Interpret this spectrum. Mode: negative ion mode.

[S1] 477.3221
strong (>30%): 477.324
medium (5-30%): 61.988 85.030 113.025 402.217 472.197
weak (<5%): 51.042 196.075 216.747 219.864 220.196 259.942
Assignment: Tentative composition C28H45O6-.
